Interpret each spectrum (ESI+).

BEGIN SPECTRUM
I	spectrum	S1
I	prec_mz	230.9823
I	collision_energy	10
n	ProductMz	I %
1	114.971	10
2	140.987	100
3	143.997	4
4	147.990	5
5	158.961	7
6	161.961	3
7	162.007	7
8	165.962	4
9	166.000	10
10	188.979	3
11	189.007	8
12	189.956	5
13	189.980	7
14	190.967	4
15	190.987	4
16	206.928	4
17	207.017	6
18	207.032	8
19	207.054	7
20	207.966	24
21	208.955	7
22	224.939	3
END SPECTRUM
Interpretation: Likely inorganic or metal-containing ion.

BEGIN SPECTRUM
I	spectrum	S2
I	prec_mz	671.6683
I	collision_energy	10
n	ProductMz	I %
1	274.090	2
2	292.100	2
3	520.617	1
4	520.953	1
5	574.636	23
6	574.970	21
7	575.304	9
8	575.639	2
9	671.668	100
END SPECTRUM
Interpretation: Likely inorganic or metal-containing ion.

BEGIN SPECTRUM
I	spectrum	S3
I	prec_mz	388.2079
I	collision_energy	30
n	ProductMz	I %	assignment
1	71.060	4	C3H7N2+
2	154.086	30	C8H12NO2+
3	171.113	4
4	172.097	100	C8H14NO3+
5	173.100	5
6	189.123	3
7	200.128	15	C10H18NO3+ (C7H12N2O4 lost)
8	224.140	2
9	225.123	6	C11H17N2O3+ (C6H13NO4 lost)
10	242.150	23	C11H20N3O3+ (C6H10O4 lost)
11	243.134	19	C11H19N2O4+ (C6H11NO3 lost)
12	342.202	5	C16H28N3O5+ (CH2O2 lost)
13	360.213	6	C16H30N3O6+ (CO lost)
14	370.197	7	C17H28N3O6+ (H2O lost)
END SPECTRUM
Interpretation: Ion C17H30N3O7+, likely [M+H]+ of C17H29N3O7; structure open.

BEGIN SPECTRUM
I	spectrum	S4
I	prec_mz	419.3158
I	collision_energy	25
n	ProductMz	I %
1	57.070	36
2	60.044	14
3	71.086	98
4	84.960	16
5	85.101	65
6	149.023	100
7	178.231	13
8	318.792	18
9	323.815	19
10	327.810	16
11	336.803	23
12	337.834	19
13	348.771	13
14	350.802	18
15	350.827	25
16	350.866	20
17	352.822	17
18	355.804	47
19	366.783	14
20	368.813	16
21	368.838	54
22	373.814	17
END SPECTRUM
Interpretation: Ion formula probably C26H43O4+.

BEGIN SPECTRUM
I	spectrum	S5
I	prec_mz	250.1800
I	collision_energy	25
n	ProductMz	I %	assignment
1	57.070	17	C4H9+ (C11H15NO2 lost)
2	58.065	29	C3H8N+ (C12H16O2 lost)
3	67.054	13	C5H7+ (C10H17NO2 lost)
4	81.070	24	C6H9+ (C9H15NO2 lost)
5	84.960	11
6	91.054	12	C7H7+ (C8H17NO2 lost)
7	93.070	14	C7H9+ (C8H15NO2 lost)
8	95.086	24	C7H11+ (C8H13NO2 lost)
9	109.101	14	C8H13+ (C7H11NO2 lost)
10	121.065	18	C8H9O+ (C7H15NO lost)
11	133.977	17
12	185.928	12
13	185.961	11
14	189.128	59	C13H17O+ (C2H7NO lost)
15	193.122	24	C12H17O2+ (C3H7N lost)
16	203.938	60
17	203.971	16
18	208.944	33
19	226.923	11
20	226.954	100
21	232.169	32	C15H22NO+ (H2O lost)
22	250.180	92	precursor
END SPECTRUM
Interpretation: Ion formula probably C15H24NO2+.
Chance of each structure for C15H20O2 [M+NH4]+: C=C1C(=O)OC2CC3(C)CCCC(=C)C3CC12, p=0.24; none of these, p=0.76

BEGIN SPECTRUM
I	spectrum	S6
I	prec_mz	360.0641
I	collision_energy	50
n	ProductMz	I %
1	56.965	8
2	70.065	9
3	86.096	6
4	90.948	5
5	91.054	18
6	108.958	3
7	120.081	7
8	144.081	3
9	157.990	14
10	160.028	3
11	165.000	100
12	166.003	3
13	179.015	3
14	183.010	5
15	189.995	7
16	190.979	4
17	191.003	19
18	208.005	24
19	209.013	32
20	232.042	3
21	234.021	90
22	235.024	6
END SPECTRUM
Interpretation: Probably not a sample metabolite as such: iron adduct ion, FeC15H21O5Na+.

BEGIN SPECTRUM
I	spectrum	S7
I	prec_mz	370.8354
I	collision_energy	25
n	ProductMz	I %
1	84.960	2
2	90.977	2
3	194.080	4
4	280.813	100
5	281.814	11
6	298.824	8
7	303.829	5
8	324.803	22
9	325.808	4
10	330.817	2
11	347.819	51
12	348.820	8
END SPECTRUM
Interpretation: Likely inorganic or metal-containing ion.

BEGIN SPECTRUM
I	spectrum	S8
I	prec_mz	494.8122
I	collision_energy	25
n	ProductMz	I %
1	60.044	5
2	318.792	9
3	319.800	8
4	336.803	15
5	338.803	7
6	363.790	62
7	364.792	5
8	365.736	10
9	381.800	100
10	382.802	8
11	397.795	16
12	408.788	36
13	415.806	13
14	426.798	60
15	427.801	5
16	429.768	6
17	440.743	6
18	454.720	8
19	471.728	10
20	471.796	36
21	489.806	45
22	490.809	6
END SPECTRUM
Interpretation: Likely inorganic or metal-containing ion.

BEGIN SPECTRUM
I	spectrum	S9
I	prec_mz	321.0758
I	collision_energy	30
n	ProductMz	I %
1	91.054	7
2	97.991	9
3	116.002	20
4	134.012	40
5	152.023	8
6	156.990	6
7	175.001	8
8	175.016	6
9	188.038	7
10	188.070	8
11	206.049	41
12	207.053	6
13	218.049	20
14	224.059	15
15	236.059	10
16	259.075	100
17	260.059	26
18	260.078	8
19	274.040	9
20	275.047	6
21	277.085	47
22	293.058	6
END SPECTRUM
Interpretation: Probably not a sample metabolite as such: calcium adduct ion, CaC13H17N2O5+.

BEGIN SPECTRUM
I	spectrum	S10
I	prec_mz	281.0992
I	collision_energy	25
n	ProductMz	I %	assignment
1	120.065	6	C4H10NO3+ (C6H3N5O lost)
2	136.062	100	C5H6N5+ (C5H7NO4 lost)
3	137.065	3
4	162.041	58	C6H4N5O+ (C4H9NO3 lost)
5	281.099	2	precursor
END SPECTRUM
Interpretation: Tentatively 3-hydroxy-2-(7H-purin-6-ylcarbamoylamino)butanoic acid, CC(O)C(NC(=O)Nc1ncnc2nc[nH]c12)C(=O)O (C10H12N6O4, [M+H]+).
Chance of each structure for C10H12N6O4 [M+H]+: 3-hydroxy-2-(7H-purin-6-ylcarbamoylamino)butanoic acid, CC(O)C(NC(=O)Nc1ncnc2nc[nH]c12)C(=O)O, p=0.66; none of these, p=0.34

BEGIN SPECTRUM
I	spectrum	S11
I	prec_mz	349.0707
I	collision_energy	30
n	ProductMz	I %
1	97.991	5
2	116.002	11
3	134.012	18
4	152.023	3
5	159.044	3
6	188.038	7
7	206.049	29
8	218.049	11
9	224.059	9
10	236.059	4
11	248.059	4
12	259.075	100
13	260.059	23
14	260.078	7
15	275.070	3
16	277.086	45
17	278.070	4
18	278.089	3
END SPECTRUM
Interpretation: Probably not a sample metabolite as such: calcium adduct ion, CaC14H17N2O6+.

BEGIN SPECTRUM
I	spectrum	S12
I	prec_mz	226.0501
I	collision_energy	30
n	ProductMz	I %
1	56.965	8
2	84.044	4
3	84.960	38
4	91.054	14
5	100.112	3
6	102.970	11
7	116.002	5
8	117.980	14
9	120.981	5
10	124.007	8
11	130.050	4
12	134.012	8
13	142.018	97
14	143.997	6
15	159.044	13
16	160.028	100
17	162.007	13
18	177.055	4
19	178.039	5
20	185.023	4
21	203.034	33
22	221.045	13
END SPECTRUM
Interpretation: Probably not a sample metabolite as such: calcium adduct ion, CaC9H14O4+.

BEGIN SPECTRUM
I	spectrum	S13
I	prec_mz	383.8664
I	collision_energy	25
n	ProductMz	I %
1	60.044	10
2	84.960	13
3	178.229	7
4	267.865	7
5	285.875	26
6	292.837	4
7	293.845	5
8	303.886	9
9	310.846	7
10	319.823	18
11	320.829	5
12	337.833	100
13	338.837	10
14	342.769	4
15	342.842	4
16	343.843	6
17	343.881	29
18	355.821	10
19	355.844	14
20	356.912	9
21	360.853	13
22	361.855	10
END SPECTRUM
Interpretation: Likely inorganic or metal-containing ion.

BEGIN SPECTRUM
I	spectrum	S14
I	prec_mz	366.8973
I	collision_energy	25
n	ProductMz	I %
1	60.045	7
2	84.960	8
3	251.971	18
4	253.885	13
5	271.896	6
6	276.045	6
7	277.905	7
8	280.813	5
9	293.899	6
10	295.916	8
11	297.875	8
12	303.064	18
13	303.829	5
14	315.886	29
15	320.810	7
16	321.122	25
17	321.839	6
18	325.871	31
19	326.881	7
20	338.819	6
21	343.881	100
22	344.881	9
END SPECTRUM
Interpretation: Likely inorganic or metal-containing ion.

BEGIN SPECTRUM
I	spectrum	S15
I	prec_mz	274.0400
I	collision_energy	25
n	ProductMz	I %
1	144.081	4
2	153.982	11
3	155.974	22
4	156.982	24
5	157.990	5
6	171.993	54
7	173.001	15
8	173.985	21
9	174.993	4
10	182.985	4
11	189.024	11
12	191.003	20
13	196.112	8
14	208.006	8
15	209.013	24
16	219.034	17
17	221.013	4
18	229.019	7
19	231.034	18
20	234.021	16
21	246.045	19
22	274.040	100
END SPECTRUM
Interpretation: Probably not a sample metabolite as such: iron adduct ion, FeC12H14N2O2+.

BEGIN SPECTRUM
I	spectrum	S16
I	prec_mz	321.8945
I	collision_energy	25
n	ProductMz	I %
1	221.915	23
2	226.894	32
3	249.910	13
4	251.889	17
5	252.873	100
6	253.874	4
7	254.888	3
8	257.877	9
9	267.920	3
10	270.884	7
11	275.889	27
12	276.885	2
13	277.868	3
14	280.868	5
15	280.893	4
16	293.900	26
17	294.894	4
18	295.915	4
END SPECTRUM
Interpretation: Likely inorganic or metal-containing ion.

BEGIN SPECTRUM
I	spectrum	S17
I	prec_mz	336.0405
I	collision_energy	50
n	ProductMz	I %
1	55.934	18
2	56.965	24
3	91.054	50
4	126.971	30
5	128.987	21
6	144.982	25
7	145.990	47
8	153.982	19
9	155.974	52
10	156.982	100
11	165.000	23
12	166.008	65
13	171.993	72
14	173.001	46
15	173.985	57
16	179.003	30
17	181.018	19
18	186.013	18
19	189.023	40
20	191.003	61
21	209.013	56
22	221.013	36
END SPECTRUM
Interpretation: Probably not a sample metabolite as such: iron adduct ion, FeC13H16N2O5+.

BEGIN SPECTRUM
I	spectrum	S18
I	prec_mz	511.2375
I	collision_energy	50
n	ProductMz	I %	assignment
1	70.065	8	C4H8N+
2	72.081	4
3	84.081	5	C5H10N+
4	86.097	12	C5H12N+
5	110.071	5	C5H8N3+
6	110.097	16	C7H12N+
7	152.032	4
8	156.027	57	C4H7NNaO4+
9	167.118	10	C9H15N2O+
10	169.134	8	C9H17N2O+
11	170.042	8	C5H9NNaO4+
12	180.027	100	C6H7NNaO4+
13	195.113	9	C10H15N2O2+
14	248.089	31	C11H15NNaO4+
15	265.116	20	C11H18N2NaO4+
16	269.111	6	C10H18N2NaO5+
17	283.126	21	C11H20N2NaO5+
18	285.069	11	C9H14N2NaO7+
19	295.053	4	C10H12N2NaO7+
20	308.159	9	C13H23N3NaO4+
21	363.116	5	C15H20N2NaO7+ (C6H16N2O2 lost)
22	398.153	32	C15H25N3NaO8+ (C6H11NO lost)
END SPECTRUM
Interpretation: Ion formula probably C21H36N4NaO9+.

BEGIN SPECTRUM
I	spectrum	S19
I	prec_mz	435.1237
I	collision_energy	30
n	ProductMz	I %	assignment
1	142.047	99	C4H9NNaO3+
2	143.050	2
3	158.043	26
4	168.026	15	C5H7NNaO4+
5	184.022	3
6	234.021	2
7	259.075	9
8	274.039	6	C5H9N5NaO7+ (C10H11NO lost)
9	275.047	3
10	277.086	8
11	281.070	12	C5H14N4NaO8+ (C10H6N2 lost)
12	290.086	86	C10H13N5NaO4+ (C5H7NO4 lost)
13	291.089	6
14	293.058	5
15	294.060	7
16	303.065	100
17	304.067	3
18	309.082	20
19	312.070	17	C12H11N5NaO4+ (C3H9NO4 lost)
20	316.065	44	C11H11N5NaO5+ (C4H9NO3 lost)
21	317.068	3
22	435.123	12	precursor
END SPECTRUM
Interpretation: Ion formula C15H20N6NaO8+; adduct and structure open. Likely class: Purine nucleosides.

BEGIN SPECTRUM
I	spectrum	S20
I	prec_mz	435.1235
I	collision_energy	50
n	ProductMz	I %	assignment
1	86.096	3
2	89.060	3
3	91.054	4	C7H7+
4	104.107	2
5	110.071	3
6	124.037	3
7	134.012	3
8	135.003	2
9	136.062	10	C5H6N5+ protonated adenine
10	142.048	39	C4H9NNaO3+
11	155.070	4
12	158.044	100	C5H5N5Na+
13	159.047	4
14	168.027	7	C5H7NNaO4+
15	184.023	4
16	206.049	2
17	234.021	3
18	259.076	5
19	274.040	4
20	277.086	4
21	290.086	9
22	309.082	7
END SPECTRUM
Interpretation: [M+Na]+ of C15H20N6O8, probably N6-Threonylcarbamoyladenosine, CC(O)C(NC(=O)Nc1ncnc2c1ncn2C1OC(CO)C(O)C1O)C(=O)O. Likely class: Purine nucleosides.
Chance of each structure for C15H20N6O8 [M+Na]+: N6-Threonylcarbamoyladenosine, CC(O)C(NC(=O)Nc1ncnc2c1ncn2C1OC(CO)C(O)C1O)C(=O)O, p=0.74; none of these, p=0.26

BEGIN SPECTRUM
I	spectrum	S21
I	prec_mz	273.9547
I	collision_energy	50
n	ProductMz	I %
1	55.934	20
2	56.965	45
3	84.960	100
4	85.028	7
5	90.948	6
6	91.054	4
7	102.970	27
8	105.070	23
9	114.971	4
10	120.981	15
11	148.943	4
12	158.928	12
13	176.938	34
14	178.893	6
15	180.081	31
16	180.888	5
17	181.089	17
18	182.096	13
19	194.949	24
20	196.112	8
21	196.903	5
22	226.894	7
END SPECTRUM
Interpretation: Likely inorganic or metal-containing ion.

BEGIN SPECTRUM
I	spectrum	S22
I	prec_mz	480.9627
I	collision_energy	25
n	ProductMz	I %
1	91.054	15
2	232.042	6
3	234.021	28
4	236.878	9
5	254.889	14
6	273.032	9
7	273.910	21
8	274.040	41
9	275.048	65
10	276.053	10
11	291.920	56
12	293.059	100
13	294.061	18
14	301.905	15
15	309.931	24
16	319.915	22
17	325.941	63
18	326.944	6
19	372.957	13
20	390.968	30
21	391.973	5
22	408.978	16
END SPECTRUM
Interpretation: Likely inorganic or metal-containing ion.

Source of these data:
Study organism: Homo sapiens
Data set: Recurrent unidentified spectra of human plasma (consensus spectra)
